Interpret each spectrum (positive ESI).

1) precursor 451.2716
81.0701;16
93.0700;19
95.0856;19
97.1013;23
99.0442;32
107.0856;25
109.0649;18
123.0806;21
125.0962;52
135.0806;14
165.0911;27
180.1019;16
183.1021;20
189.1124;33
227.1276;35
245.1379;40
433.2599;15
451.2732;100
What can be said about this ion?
Best ion formula, uncertain: C21H40NO9+. The selected precursor is its M+1 isotope peak. Confidence 0.63. Retention 3.9 min.

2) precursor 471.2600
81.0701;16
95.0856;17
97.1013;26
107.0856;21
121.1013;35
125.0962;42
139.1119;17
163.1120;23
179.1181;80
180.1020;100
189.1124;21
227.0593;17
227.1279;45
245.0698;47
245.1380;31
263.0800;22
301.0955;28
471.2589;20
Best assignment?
Best ion formula, uncertain: C24H39O9+. This scan alone may not settle the call. Confidence 0.88. Retention 4.0 min.
Assigned peaks: 471.2589 precursor; 245.1380 C12H21O5+; 227.1279 C12H19O4+; 189.1124 C9H17O4+; 163.1120 C11H15O+; 139.1119 C9H15O+; 107.0856 C8H11+; 97.1013 C7H13+; 95.0856 C7H11+; 81.0701 C6H9+

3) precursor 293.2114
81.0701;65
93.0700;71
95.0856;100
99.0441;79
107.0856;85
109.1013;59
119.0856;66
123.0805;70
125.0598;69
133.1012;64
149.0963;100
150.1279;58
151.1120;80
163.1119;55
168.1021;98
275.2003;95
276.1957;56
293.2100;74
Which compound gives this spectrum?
A weak lead: FA 18:4;O, C18H28O3, [M+H]+. Confidence 0.58. Retention 3.9 min.
Assigned peaks: 293.2100 precursor; 275.2003 C18H27O2+ (H2O lost); 163.1119 C11H15O+; 151.1120 C10H15O+; 125.0598 C7H9O2+; 119.0856 C9H11+; 109.1013 C8H13+; 107.0856 C8H11+; 99.0441 C5H7O2+; 95.0856 C7H11+; 93.0700 C7H9+; 81.0701 C6H9+

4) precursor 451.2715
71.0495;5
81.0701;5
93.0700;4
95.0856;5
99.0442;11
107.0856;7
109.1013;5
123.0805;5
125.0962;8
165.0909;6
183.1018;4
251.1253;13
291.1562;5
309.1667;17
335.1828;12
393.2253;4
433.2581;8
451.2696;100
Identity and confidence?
Best ion formula, uncertain: C25H39O7+. This scan alone may not settle the call. Confidence 0.52. Retention 3.7 min.
Assigned peaks: 451.2696 precursor; 433.2581 C25H37O6+ (H2O lost); 183.1018 C10H15O3+; 165.0909 C10H13O2+; 109.1013 C8H13+; 107.0856 C8H11+; 99.0442 C5H7O2+; 95.0856 C7H11+; 93.0700 C7H9+; 81.0701 C6H9+; 71.0495 C4H7O+

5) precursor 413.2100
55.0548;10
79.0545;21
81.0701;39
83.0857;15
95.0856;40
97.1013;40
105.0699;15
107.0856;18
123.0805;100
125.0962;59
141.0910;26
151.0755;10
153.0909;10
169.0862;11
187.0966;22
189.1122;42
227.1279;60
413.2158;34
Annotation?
By mass alone: 107.0856 C8H11+, 105.0699 C8H9+, 97.1013 C7H13+, 95.0856 C7H11+, 83.0857 C6H11+, 81.0701 C6H9+, 79.0545 C6H7+, 55.0548 C4H7+. Tentative formulas, best first: C20H33N2O5S+ 0.28. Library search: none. Retention 3.7 min.

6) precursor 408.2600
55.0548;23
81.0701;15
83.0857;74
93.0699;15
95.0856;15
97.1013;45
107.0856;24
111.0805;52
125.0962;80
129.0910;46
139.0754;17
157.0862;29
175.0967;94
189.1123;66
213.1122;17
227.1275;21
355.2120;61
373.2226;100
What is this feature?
Best ion formula, uncertain: C19H38NO8+. Retention 3.8 min.
Assigned peaks: 373.2226 C19H33O7+ (H2O + NH3 lost); 355.2120 C19H31O6+ (2 H2O + NH3 lost); 213.1122 C11H17O4+; 189.1123 C9H17O4+; 175.0967 C8H15O4+; 157.0862 C8H13O3+; 139.0754 C8H11O2+; 129.0910 C7H13O2+; 111.0805 C7H11O+; 107.0856 C8H11+; 97.1013 C7H13+; 95.0856 C7H11+; 93.0699 C7H9+; 83.0857 C6H11+; 81.0701 C6H9+; 55.0548 C4H7+

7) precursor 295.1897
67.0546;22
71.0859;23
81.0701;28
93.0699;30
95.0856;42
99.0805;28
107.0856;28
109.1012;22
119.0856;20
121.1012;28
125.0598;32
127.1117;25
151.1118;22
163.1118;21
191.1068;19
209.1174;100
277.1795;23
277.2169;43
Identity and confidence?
Ion C17H27O4+, likely [M+H]+ of C17H26O4; structure open. Confidence 0.85. Retention 4.0 min.
Assigned peaks: 277.1795 C17H25O3+ (H2O lost); 209.1174 C12H17O3+ (C5H10O lost); 191.1068 C12H15O2+; 163.1118 C11H15O+; 151.1118 C10H15O+; 127.1117 C8H15O+; 125.0598 C7H9O2+; 119.0856 C9H11+; 109.1012 C8H13+; 107.0856 C8H11+; 99.0805 C6H11O+; 95.0856 C7H11+; 93.0699 C7H9+; 81.0701 C6H9+; 71.0859 C5H11+; 67.0546 C5H7+

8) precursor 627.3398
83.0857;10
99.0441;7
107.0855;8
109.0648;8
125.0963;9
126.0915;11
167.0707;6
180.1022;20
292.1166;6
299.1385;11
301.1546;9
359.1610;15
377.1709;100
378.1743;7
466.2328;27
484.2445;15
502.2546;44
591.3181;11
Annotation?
Ion C33H47N4O8+, likely [M+H]+ of C33H46N4O8; structure open. Class: Tetrapyrroles and derivatives. Confidence 0.89. Retention 3.9 min.
Assigned peaks: 591.3181 C33H43N4O6+ (2 H2O lost); 502.2546 C26H36N3O7+; 484.2445 C26H34N3O6+; 466.2328 C26H32N3O5+; 377.1709 C19H25N2O6+; 359.1610 C19H23N2O5+; 301.1546 C17H21N2O3+; 299.1385 C17H19N2O3+; 180.1022 C10H14NO2+; 167.0707 C9H11O3+; 126.0915 C7H12NO+; 109.0648 C7H9O+; 107.0855 C8H11+; 99.0441 C5H7O2+; 83.0857 C6H11+

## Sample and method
Species: Homo sapiens
MS platform: Q Exactive
Sample: extract: ethanol-water (9:1); method: C18 positive ESI, Q Exactive; clinical group: healthy; material: feces
Data set: Amerindians UrbanizationGradient
MassIVE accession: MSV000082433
